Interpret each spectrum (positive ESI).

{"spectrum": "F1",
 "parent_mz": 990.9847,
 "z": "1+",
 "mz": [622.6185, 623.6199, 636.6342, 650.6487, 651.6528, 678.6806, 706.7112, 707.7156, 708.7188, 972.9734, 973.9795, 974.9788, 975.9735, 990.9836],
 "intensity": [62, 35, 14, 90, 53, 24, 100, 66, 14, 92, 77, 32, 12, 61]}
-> Likely formula C64H127NO5 ([M+H]+, ion C64H128NO5+). Likely class: Fatty Acyls. Observed at 1005 s.
Candidates for C64H127NO5 [M+H]+, with the chance of each: CCCCCCCCCCCCCCCCCCCCCC(=O)OCCCCCCCCCCCCCCCCCCCCCCCC(=O)NC(CO)C(O)CCCCCCCCCCCCCCC 0.04; CCCCCCCCCCCCCCCCCCCCCC(O)C(CO)NC(=O)CCCCCCCCCCCCCCCCCCCCCOC(=O)CCCCCCCCCCCCCCCCC 0.03; CCCCCCCCCCCCCCCCCC(=O)OCCCCCCCCCCCCCCCCCCCCCCCCCC(=O)NC(CO)C(O)CCCCCCCCCCCCCCCCC 0.03; not listed 0.90
Peak assignments: 622.6185 = C40H80NO3+; 636.6342 = C41H82NO3+; 650.6487 = C42H84NO3+; 678.6806 = C44H88NO3+; 706.7112 = C46H92NO3+; 972.9734 = C64H126NO4+ (loss of H2O); 990.9836 = C64H128NO5+ precursor

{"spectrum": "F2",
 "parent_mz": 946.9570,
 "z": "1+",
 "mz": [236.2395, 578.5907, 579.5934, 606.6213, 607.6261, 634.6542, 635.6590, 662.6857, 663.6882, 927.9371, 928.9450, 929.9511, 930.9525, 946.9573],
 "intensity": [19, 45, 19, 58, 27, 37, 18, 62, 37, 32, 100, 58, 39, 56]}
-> Probably Cer 62:1;O3, C62H123NO4, as [M+H]+. Observed at 1005 s.
Peak assignments: 236.2395 = C16H30N+; 578.5907 = C38H76NO2+; 606.6213 = C40H80NO2+; 634.6542 = C42H84NO2+; 662.6857 = C44H88NO2+; 928.9450 = C62H122NO3+ (loss of H2O); 946.9573 = C62H124NO4+ precursor

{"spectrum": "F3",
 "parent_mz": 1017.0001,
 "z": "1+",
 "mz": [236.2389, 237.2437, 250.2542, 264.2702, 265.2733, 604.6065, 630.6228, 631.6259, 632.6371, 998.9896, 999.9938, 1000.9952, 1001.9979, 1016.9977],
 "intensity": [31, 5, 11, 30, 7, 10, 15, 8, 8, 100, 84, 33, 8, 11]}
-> Best ion formula, uncertain: C66H130NO5+. Observed at 1007 s.
Peak assignments: 236.2389 = C16H30N+; 250.2542 = C17H32N+; 264.2702 = C18H34N+; 604.6065 = C40H78NO2+; 630.6228 = C42H80NO2+; 632.6371 = C42H82NO2+; 998.9896 = C66H128NO4+ (loss of H2O); 1016.9977 = C66H130NO5+ precursor

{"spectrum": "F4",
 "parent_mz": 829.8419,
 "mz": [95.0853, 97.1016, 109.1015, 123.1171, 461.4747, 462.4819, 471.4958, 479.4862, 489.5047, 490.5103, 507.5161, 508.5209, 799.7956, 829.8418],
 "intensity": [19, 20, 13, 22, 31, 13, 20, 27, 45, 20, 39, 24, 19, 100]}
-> Fragments with one fitting formula: 123.1171 C9H15+, 109.1015 C8H13+, 97.1016 C7H13+, 95.0853 C7H11+. Formula: undetermined. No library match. Observed at 1010 s.

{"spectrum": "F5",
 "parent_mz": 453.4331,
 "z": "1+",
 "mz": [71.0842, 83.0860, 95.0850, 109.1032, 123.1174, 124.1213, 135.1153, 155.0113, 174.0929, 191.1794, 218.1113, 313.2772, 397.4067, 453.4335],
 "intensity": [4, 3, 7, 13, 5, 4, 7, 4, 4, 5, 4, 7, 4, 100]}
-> Best ion formula, uncertain: C29H57O3+. Observed at 1011 s.

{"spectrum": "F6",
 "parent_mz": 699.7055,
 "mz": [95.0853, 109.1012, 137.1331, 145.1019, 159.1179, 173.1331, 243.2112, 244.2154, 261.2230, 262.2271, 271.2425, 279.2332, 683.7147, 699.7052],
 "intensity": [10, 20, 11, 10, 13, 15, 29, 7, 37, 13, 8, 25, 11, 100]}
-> Ranked ion formulas (unconfirmed): C48H91O2+ 0.80. The first would be C48H90O2 as [M+H]+. Under C48H91O2+: assigned ions: 279.2332 C18H31O2+, 271.2425 C20H31+, 261.2230 C18H29O+, 243.2112 C18H27+, 173.1331 C13H17+, 159.1179 C12H15+, 145.1019 C11H13+, 137.1331 C10H17+, 109.1012 C8H13+, 95.0853 C7H11+. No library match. Observed at 1011 s.

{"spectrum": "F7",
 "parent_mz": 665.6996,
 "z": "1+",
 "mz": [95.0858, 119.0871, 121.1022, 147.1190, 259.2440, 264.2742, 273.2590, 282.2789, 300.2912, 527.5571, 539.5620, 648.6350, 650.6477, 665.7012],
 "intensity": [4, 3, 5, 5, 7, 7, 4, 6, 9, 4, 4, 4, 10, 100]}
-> Fragments with one fitting formula: 121.1022 C9H13+, 95.0858 C7H11+. Formula: undetermined. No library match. Observed at 1015 s.

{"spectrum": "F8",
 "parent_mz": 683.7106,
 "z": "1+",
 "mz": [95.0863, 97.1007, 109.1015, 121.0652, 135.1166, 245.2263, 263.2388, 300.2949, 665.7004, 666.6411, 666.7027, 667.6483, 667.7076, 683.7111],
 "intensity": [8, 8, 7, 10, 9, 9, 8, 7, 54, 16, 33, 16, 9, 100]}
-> Precursor loses H2O to 665.7004. Fragments with one fitting formula: 135.1166 C10H15+, 109.1015 C8H13+, 97.1007 C7H13+, 95.0863 C7H11+. Formula: undetermined. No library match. Observed at 1015 s.

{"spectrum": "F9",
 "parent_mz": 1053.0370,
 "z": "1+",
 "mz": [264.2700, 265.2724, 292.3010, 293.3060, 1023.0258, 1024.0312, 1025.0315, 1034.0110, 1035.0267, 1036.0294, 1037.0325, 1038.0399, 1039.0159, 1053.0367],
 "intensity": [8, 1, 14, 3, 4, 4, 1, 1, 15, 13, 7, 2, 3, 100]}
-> Best ion formula, uncertain: C70H134NO4+. Observed at 1016 s.
Candidates for C70H135NO5 [M+H-H2O]+, with the chance of each: CCCCCCCCC=CCCCCCCCCCC(=O)OCCCCCCCCCCCCCCCCCCCCCCCCCCCCCC(=O)NC(CO)C(O)C=CCCCCCCCCCCCCCCC 0.30; not listed 0.70
Peak assignments: 264.2700 = C18H34N+; 292.3010 = C20H38N+; 1023.0258 = C69H132NO3+ (loss of CH2O); 1024.0312 = C69H133NO3+•; 1035.0267 = C70H132NO3+ (loss of H2O); 1036.0294 = C70H133NO3+•; 1039.0159 = C69H132NO4+ (loss of CH2); 1053.0367 = C70H134NO4+ precursor

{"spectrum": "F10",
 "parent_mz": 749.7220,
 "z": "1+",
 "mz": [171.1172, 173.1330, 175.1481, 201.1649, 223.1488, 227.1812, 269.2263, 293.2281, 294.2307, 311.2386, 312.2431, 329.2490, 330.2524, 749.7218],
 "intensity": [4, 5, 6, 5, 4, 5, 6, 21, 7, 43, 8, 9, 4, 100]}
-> Fragments with one fitting formula: 173.1330 C13H17+, 171.1172 C13H15+. Formula: undetermined. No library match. Observed at 1018 s.

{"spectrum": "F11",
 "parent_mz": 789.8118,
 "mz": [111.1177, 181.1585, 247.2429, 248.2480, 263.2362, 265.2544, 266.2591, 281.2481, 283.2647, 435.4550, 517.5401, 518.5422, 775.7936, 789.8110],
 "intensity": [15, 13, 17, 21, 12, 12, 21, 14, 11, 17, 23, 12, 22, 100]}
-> Fragments with one fitting formula: 111.1177 C8H15+. Formula: undetermined. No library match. Observed at 1018 s.

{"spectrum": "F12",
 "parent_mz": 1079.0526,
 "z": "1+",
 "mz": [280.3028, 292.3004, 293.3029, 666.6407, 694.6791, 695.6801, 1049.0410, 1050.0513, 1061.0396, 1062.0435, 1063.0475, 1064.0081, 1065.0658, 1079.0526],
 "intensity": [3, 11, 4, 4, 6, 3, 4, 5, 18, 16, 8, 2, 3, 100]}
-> Best ion formula, uncertain: C72H136NO4+. Observed at 1018 s.
Candidates for C72H137NO5 [M+H-H2O]+, with the chance of each: CCCCCCCCC=CCCCCCCCCCC(=O)OCCCCCCCCCCCCCCC=CCCCCCCCCCCCCCCCC(=O)NC(CO)C(O)C=CCCCCCCCCCCCCCCC 0.19; not listed 0.81
Peak assignments: 292.3004 = C20H38N+; 666.6407 = C42H84NO4+; 1049.0410 = C71H134NO3+ (loss of CH2O); 1050.0513 = C71H135NO3+•; 1061.0396 = C72H134NO3+ (loss of H2O); 1062.0435 = C72H135NO3+•; 1079.0526 = C72H136NO4+ precursor
